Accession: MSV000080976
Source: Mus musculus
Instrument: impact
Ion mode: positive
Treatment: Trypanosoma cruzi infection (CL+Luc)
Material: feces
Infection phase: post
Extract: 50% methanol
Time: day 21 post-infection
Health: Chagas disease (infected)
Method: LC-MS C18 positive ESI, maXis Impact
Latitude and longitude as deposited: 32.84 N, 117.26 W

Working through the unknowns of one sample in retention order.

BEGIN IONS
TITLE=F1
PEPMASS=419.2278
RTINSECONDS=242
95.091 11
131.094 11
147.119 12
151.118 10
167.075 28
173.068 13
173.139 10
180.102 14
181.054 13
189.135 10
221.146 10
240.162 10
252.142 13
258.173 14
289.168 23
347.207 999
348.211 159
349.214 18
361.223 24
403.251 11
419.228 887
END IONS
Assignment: Ion C18H36NaO9+, likely [M+Na]+ of C18H36O9; structure open. Class: Carboxylic acids and derivatives. Estimated probability 0.90.
Ranked candidates for C18H36O9 [M+Na]+: CCCOCCOCCOCCOCCOCCOCCOCCC(=O)O (0.06); O=C(O)CCOCCCOCCCOCCCOCCCOCC(O)CO (in silico) (0.04); CC(C)OCCOCCOCCOCCOCCOCCOCCC(=O)O (0.04); COCCOCCOCCOCCOCCCOCCCOCCC(=O)O (in silico) (0.03); not listed (0.83)

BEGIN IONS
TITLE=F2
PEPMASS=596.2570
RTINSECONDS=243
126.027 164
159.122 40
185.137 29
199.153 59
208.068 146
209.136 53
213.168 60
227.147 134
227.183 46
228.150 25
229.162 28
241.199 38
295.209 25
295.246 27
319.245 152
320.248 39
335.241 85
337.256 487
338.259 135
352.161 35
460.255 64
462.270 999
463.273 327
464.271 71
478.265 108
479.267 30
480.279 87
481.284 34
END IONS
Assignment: Tentatively 3-Sulfocholyltaurine, CC(CCC(=O)NCCS(=O)(=O)O)C1CCC2C3C(O)CC4CC(OS(=O)(=O)O)CCC4(C)C3CC(O)C12C or a related isomer (C26H45NO10S2, [M+H]+). Class: Steroids and steroid derivatives. Estimated probability 0.53.
Peak assignments: 159.122 C9H19S+; 199.153 C12H23S+; 209.136 C13H21S+; 213.168 C13H25S+; 227.147 C13H23OS+; 227.183 C14H27S+; 462.270 C22H40NO9+; 464.271 C22H42NO7S+; 478.265 C22H40NO10+
Ranked candidates for C26H45NO10S2 [M+H]+: 3-Sulfocholyltaurine, CC(CCC(=O)NCCS(=O)(=O)O)C1CCC2C3C(O)CC4CC(OS(=O)(=O)O)CCC4(C)C3CC(O)C12C (0.40); CC(CCC(=O)NCCS(=O)(=O)O)C1CCC2C3C(OS(=O)(=O)O)CC4CC(O)CCC4(C)C3CC(O)C12C (0.13); CC(CCC(=O)NCCS(=O)(=O)O)C1CCC2C3C(OS(=O)(=O)O)C(O)C4CC(O)CCC4(C)C3CCC12C (0.06); not listed (0.41)

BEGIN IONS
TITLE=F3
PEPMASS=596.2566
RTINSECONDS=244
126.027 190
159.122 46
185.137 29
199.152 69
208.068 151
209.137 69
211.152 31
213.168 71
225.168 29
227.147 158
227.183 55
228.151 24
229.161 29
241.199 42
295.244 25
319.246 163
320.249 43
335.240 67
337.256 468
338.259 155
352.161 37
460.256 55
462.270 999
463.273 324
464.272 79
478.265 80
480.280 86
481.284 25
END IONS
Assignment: Tentatively 3-Sulfocholyltaurine, CC(CCC(=O)NCCS(=O)(=O)O)C1CCC2C3C(O)CC4CC(OS(=O)(=O)O)CCC4(C)C3CC(O)C12C or a related isomer (C26H45NO10S2, [M+H]+). Class: Steroids and steroid derivatives. Estimated probability 0.53.
Peak assignments: 159.122 C9H19S+; 199.152 C12H23S+; 209.137 C13H21S+; 213.168 C13H25S+; 227.147 C13H23OS+; 227.183 C14H27S+; 241.199 C15H29S+; 335.240 C24H31O+; 462.270 C22H40NO9+; 478.265 C22H40NO10+
Ranked candidates for C26H45NO10S2 [M+H]+: 3-Sulfocholyltaurine, CC(CCC(=O)NCCS(=O)(=O)O)C1CCC2C3C(O)CC4CC(OS(=O)(=O)O)CCC4(C)C3CC(O)C12C (0.40); CC(CCC(=O)NCCS(=O)(=O)O)C1CCC2C3C(OS(=O)(=O)O)CC4CC(O)CCC4(C)C3CC(O)C12C (0.13); CC(CCC(=O)NCCS(=O)(=O)O)C1CCC2C3C(OS(=O)(=O)O)C(O)C4CC(O)CCC4(C)C3CCC12C (0.06); not listed (0.41)

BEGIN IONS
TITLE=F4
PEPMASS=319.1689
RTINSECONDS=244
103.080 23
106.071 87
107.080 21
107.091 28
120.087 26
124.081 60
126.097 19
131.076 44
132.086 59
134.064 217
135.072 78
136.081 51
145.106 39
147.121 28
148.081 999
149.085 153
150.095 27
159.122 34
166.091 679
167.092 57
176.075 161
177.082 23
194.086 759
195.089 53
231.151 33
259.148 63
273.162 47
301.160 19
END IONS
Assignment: The ion is C17H23N2O4+. This scan alone may not settle the call. Much of the strong signal is not assigned to this ion.

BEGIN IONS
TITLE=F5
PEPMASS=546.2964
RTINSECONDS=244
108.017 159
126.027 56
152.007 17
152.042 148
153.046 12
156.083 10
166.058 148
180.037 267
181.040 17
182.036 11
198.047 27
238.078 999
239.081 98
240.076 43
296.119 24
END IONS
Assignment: The ion is C27H40N5O7+. Class: Polypeptides. This scan alone may not settle the call. Estimated probability 0.95.
Peak assignments: 238.078 C5H12N5O6+

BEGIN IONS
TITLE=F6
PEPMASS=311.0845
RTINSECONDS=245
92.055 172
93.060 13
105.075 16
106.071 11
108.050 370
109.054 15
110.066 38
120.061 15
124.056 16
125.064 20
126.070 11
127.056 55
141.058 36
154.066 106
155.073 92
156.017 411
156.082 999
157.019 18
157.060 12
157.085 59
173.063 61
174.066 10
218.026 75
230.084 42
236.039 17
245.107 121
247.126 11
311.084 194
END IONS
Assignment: [M+H]+ of C12H14N4O4S, probably Sulfadimethoxine, COc1cc(NS(=O)(=O)c2ccc(N)cc2)nc(OC)n1. Class: Benzene and substituted derivatives. Estimated probability 0.77.
Peak assignments: 127.056 C10H7+; 156.017 C5H4N2O4+•; 156.082 C11H10N+; 311.084 C12H15N4O4S+ precursor
Ranked candidates for C12H14N4O4S [M+H]+: Sulfadimethoxine, COc1cc(NS(=O)(=O)c2ccc(N)cc2)nc(OC)n1 (0.77); sulphamoprine, COc1cc(OC)nc(NS(=O)(=O)c2ccc(N)cc2)n1 (0.09); Sulfadoxine, COc1ncnc(NS(=O)(=O)c2ccc(N)cc2)c1OC (0.05); not listed (0.09)

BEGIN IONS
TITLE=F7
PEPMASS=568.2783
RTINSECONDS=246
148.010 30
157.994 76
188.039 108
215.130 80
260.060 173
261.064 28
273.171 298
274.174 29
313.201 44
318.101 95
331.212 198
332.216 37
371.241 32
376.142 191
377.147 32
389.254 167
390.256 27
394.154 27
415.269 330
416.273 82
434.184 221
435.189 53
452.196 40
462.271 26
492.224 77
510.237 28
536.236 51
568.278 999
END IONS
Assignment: Tentative composition C27H39N5NaO7+. This ion alone may not settle the call. Estimated probability 0.64.
Peak assignments: 318.101 C17H15N2NaO3+•; 415.269 C21H36N4NaO3+; 568.278 C27H39N5NaO7+ precursor

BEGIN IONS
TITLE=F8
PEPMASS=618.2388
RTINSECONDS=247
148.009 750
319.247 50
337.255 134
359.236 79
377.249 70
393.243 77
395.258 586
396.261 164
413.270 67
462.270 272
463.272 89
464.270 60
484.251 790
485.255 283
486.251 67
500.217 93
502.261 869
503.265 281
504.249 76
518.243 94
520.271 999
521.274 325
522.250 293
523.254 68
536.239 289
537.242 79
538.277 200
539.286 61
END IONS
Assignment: Tentatively 3-Sulfocholyltaurine, CC(CCC(=O)NCCS(=O)(=O)O)C1CCC2C3C(O)CC4CC(OS(=O)(=O)O)CCC4(C)C3CC(O)C12C or a related isomer (C26H45NO10S2, [M+Na]+). Class: Steroids and steroid derivatives. Estimated probability 0.51.
Peak assignments: 319.247 C21H35S+; 520.271 C26H43NNaO6S+ (loss of H2O4S); 536.239 C24H42NO8S2+ (loss of C2H3NaO2); 538.277 C26H43NaO10+•; 539.286 C26H44NaO10+ (loss of HNS2)
Ranked candidates for C26H45NO10S2 [M+Na]+: 3-Sulfocholyltaurine, CC(CCC(=O)NCCS(=O)(=O)O)C1CCC2C3C(O)CC4CC(OS(=O)(=O)O)CCC4(C)C3CC(O)C12C (0.13); CC(CCC(=O)NCCS(=O)(=O)O)C1CCC2C3C(OS(=O)(=O)O)CC4CC(O)CCC4(C)C3CC(O)C12C (0.09); CC(CCC(=O)NCCS(=O)(=O)O)C1CCC2C3C(OS(=O)(=O)O)C(O)C4CC(O)CCC4(C)C3CCC12C (0.07); not listed (0.71)

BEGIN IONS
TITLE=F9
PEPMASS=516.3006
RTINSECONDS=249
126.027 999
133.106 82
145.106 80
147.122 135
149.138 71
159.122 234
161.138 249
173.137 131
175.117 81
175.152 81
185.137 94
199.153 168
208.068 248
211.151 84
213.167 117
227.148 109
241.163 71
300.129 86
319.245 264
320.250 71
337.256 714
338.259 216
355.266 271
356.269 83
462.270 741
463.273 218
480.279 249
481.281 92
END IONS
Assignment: The ion is C26H46NO7S+. Class: Steroids and steroid derivatives. Estimated probability 1.00.
Peak assignments: 133.106 C7H17S+; 145.106 C8H17S+; 147.122 C8H19S+; 159.122 C9H19S+; 161.138 C9H21S+; 173.137 C10H21S+; 175.117 C9H19OS+; 185.137 C11H21S+; 199.153 C12H23S+; 213.167 C13H25S+; 227.148 C13H23OS+; 241.163 C14H25OS+; 300.129 C14H22NO4S+; 319.245 C24H31+; 355.266 C24H35O2+; 462.270 C26H40NO4S+ (loss of 3 H2O); 480.279 C26H42NO5S+ (loss of 2 H2O)

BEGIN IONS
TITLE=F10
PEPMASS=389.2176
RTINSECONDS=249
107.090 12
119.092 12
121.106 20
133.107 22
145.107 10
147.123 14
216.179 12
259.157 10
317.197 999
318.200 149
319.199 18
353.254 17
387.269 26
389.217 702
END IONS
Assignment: Ion C17H34NaO8+, likely [M+Na]+ of C17H34O8; structure open. This scan alone may not settle the call. Estimated probability 0.76.
Ranked candidates for C17H34O8 [M+Na]+: CCCCOCCOCCOCCOCCOCCOCCC(=O)O (0.23); not listed (0.77)

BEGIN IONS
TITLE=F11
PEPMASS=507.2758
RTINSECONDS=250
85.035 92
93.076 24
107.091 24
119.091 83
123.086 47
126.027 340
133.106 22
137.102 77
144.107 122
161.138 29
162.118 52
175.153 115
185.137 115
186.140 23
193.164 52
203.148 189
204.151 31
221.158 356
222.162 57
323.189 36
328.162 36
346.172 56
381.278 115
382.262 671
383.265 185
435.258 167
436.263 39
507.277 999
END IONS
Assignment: Tentative composition C23H43N2O8S+. Estimated probability 0.51.
Peak assignments: 161.138 C9H21S+; 185.137 C11H21S+; 203.148 C11H23OS+; 221.158 C11H25O2S+; 328.162 C16H26NO4S+; 346.172 C16H28NO5S+; 507.277 C23H43N2O8S+ precursor

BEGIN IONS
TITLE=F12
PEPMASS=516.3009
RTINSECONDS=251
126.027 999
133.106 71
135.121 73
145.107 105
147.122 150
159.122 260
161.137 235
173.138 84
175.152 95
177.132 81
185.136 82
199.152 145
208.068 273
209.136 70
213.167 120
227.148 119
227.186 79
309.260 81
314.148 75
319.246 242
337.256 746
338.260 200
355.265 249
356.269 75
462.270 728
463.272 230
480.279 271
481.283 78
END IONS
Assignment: The ion is C26H46NO7S+. Class: Steroids and steroid derivatives. Estimated probability 1.00.
Peak assignments: 133.106 C7H17S+; 147.122 C8H19S+; 159.122 C9H19S+; 161.137 C9H21S+; 177.132 C9H21OS+; 185.136 C11H21S+; 199.152 C12H23S+; 209.136 C13H21S+; 227.148 C13H23OS+; 227.186 C14H27S+; 309.260 C23H33+; 355.265 C24H35O2+; 462.270 C26H40NO4S+ (loss of 3 H2O); 480.279 C26H42NO5S+ (loss of 2 H2O)

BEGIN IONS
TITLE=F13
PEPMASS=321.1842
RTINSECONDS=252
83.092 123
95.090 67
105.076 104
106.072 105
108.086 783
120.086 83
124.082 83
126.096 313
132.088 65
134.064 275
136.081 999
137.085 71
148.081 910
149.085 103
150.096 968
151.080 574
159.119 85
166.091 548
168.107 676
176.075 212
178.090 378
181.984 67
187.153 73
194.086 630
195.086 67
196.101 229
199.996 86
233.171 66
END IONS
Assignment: Tentative composition C17H25N2O4+. The call may need more than this one scan. Much of the strong signal is not assigned to this ion.

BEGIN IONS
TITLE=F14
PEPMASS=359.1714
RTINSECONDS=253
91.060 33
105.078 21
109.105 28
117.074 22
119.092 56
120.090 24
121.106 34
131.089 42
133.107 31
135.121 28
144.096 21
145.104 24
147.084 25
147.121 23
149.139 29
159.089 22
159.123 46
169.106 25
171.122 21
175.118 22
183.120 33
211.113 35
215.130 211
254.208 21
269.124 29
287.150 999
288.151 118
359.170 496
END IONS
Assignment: Tentative composition C17H27O8+. The call may need more than this one scan. Estimated probability 0.65.
Peak assignments: 215.130 C11H19O4+; 287.150 C14H23O6+ (loss of C3H4O2); 359.170 C17H27O8+ precursor

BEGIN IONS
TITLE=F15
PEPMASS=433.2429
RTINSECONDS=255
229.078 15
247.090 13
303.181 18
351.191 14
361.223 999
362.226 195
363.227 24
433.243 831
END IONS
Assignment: Ion C19H38NaO9+, likely [M+Na]+ of C19H38O9; structure open. Class: Carboxylic acids and derivatives. Estimated probability 0.72.
Ranked candidates for C19H38O9 [M+Na]+: CCCCOCCOCCOCCOCCOCCOCCOCCC(=O)O (0.23); not listed (0.77)

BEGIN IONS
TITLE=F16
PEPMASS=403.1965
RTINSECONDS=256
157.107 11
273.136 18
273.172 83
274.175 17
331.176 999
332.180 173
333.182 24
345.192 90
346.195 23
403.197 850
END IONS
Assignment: Ion C17H32NaO9+, likely [M+Na]+ of C17H32O9; structure open. Estimated probability 0.83.
Peak assignments: 273.172 C14H25O5+
Ranked candidates for C17H32O9 [M+Na]+: C=CCOCCOCCOCCOCCOCCOCCOCC(=O)O (0.21); C=COCCOCCOCCOCCOCCOCCOCCC(=O)O (0.13); C=CC(=O)OCCOCCOCCOCCOCCOCCOCCO (0.04); not listed (0.62)

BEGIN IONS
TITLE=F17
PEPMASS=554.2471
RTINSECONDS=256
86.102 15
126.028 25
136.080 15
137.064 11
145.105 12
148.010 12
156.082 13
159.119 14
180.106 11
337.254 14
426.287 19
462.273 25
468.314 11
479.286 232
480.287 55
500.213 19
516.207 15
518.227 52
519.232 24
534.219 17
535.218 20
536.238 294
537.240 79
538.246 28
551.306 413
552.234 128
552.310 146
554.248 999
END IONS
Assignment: Neutral losses: H2O to 536.238, 2 H2O to 518.227. No confident formula. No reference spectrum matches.

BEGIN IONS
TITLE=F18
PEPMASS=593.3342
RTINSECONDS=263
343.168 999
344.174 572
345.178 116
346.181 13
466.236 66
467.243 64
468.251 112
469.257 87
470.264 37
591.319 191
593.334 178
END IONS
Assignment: Ion C33H45N4O6+, likely [M+H]+ of C33H44N4O6; structure open. Class: Tetrapyrroles and derivatives. Estimated probability 0.88.
Peak assignments: 343.168 C19H23N2O4+; 344.174 C19H24N2O4+•; 466.236 C26H32N3O5+; 467.243 C28H35O6+; 468.251 C26H34N3O5+; 593.334 C33H45N4O6+ precursor
Ranked candidates for C33H44N4O6 [M+H]+: CCC1=C(C)C(=O)NC1CC1=NC(=Cc2[nH]c(CC3NC(=O)C(CC)C3C)c(C)c2CCC(=O)O)C(CCC(=O)O)=C1C (in silico) (0.12); CCC=C(C)C(Cc1[nH]c(C=C2N=C(CC3NC(=O)C(C)=C3CC)C(C)=C2CCC(=O)O)c(CCC(=O)O)c1C)NC=O (0.04); not listed (0.84)

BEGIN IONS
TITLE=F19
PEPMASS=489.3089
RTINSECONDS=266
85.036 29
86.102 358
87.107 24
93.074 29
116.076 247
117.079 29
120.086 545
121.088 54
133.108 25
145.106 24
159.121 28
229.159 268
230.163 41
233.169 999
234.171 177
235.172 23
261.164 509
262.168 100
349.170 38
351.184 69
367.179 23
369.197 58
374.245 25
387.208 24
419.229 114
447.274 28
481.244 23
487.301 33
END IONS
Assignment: Ion C26H41N4O5+, likely [M+H]+ of C26H40N4O5; structure open.
